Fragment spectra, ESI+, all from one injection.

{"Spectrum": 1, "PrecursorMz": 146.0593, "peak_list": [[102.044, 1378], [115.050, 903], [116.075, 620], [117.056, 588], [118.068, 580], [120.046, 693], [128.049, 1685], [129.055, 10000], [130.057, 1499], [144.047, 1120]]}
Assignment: Ion formula C9H8NO+; adduct and structure open. Much of the strong signal is not assigned to this ion. RT 98 s.

{"Spectrum": 2, "PrecursorMz": 1069.5417, "peak_list": [[337.256, 1157], [462.266, 6577], [463.225, 920], [463.274, 1587], [480.283, 1492], [498.288, 1045], [500.206, 10000], [501.168, 890], [501.218, 3096], [502.220, 1109], [518.226, 3955], [538.276, 1277], [961.484, 3425], [962.475, 2064], [963.481, 1285], [979.460, 2283, "C49H80KO13S2+ (loss of C3H10N2O)"], [997.492, 1311, "C49H84KNO13S2+•"], [1016.520, 963]]}
Assignment: Ion formula probably C52H90KN2O14S2+. Another ion of the same compound would help confirm this. RT 224 s.

{"Spectrum": 3, "PrecursorMz": 280.1900, "peak_list": [[103.057, 269], [107.048, 10000, "C7H7O+ (loss of C9H19NO2)"], [108.052, 499], [114.058, 208], [121.063, 3035, "C8H9O+ (loss of C8H17NO2)"], [122.069, 515], [135.081, 1812], [177.128, 916], [194.155, 903], [262.148, 263], [262.181, 252], [263.181, 214], [280.189, 596, "precursor"]]}
Assignment: Ion formula C16H26NO3+; adduct and structure open. A better scan would help confirm this. RT 233 s.

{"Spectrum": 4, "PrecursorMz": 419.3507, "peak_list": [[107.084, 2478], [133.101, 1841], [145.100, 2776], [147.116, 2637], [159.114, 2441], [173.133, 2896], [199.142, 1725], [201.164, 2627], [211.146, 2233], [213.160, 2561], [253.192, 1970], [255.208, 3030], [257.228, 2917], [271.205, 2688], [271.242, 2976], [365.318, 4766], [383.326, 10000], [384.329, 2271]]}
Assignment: Ion formula C27H47O3+; adduct and structure open. RT 320 s.

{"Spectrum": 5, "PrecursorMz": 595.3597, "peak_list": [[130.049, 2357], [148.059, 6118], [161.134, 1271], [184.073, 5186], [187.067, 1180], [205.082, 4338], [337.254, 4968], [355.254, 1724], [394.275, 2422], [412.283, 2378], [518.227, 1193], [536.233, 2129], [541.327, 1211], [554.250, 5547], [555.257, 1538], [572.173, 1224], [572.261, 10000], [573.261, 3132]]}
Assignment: Mass differences fit 3 H2O to 541.327. Small ions: 130.049 C5H8NO3+. Formula: undetermined. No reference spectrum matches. RT 234 s.

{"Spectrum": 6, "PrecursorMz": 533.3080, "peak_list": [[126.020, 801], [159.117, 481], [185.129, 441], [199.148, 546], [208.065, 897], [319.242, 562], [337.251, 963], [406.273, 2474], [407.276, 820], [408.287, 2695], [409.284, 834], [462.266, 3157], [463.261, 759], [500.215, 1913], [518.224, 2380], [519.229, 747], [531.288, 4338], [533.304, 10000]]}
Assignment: Small ions: 159.117 C12H15+. Formula: undetermined. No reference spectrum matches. RT 224 s.

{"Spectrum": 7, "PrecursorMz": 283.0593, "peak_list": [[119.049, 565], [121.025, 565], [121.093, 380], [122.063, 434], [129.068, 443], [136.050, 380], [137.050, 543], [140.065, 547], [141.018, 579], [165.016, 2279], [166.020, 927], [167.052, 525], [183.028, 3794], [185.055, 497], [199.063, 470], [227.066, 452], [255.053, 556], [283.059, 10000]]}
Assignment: Ion formula probably C16H11O5+. RT 188 s.

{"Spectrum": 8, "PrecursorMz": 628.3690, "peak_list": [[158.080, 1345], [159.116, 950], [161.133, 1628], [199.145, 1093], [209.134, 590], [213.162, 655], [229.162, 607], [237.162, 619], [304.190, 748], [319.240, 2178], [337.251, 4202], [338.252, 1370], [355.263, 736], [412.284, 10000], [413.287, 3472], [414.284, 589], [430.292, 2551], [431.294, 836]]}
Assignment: Likely formula C32H53NO11 ([M+H]+, ion C32H54NO11+). RT 234 s.

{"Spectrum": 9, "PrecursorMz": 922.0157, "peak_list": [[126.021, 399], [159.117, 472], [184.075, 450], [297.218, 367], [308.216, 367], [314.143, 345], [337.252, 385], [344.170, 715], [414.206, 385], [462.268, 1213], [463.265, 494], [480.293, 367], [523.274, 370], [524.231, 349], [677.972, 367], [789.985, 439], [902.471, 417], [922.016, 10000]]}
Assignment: Formula: undetermined. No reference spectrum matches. RT 233 s.

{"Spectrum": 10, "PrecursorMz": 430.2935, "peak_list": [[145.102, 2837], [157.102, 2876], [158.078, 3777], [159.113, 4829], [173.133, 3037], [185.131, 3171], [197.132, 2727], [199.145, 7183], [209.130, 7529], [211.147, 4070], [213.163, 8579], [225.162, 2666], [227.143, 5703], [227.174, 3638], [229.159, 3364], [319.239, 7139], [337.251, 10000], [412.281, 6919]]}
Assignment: [M+H-2H2O]+ of C26H43NO6; best candidate, uncertain: glycocholic acid, CC(CCC(=O)NCC(=O)O)C1CCC2C3C(O)CC4CC(O)CCC4(C)C3CC(O)C12C. RT 274 s.

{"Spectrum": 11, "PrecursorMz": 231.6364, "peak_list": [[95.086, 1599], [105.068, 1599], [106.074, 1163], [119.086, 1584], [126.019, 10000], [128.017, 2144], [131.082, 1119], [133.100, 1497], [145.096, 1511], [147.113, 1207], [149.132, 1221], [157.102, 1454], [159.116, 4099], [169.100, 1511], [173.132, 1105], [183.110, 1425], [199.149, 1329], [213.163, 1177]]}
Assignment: Formula: undetermined. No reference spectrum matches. RT 221 s.

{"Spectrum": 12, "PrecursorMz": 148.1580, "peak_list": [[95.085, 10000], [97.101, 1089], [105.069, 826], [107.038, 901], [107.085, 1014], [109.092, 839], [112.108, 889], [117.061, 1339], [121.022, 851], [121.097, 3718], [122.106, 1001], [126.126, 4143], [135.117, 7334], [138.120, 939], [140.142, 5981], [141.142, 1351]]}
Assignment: Formula: undetermined. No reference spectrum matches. RT 220 s.

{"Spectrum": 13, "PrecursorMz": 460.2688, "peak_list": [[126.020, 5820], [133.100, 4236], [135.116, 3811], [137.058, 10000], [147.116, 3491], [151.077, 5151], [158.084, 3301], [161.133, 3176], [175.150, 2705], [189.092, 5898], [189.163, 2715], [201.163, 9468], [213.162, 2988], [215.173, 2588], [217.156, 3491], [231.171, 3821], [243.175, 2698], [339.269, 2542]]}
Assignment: Small ions: 147.116 C11H15+, 135.116 C10H15+. Formula: undetermined. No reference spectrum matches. RT 277 s.

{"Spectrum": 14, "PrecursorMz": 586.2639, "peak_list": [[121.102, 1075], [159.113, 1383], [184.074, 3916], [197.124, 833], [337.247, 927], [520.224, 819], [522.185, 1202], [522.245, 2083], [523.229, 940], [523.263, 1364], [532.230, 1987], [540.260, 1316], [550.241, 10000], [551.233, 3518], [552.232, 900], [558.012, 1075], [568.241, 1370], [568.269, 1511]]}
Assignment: Mass differences fit 2 H2O to 550.241, CH2O2 to 540.260, 3 H2O to 532.230. Formula: undetermined. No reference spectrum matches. RT 229 s.

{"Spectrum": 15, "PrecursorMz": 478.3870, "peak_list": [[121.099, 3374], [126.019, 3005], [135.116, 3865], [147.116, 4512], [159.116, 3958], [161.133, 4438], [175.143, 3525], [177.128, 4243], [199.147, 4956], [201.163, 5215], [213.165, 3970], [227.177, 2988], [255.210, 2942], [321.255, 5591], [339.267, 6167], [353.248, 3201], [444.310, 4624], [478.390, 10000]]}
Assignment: Small ions: 159.116 C12H15+, 147.116 C11H15+, 135.116 C10H15+. Formula: undetermined. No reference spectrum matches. RT 290 s.

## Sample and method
Source given for the study: animalia
Instrument: maXis
Preparation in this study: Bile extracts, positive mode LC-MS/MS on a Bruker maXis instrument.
Material: bile
Method: positive mode LC-MS/MS, maXis
Title: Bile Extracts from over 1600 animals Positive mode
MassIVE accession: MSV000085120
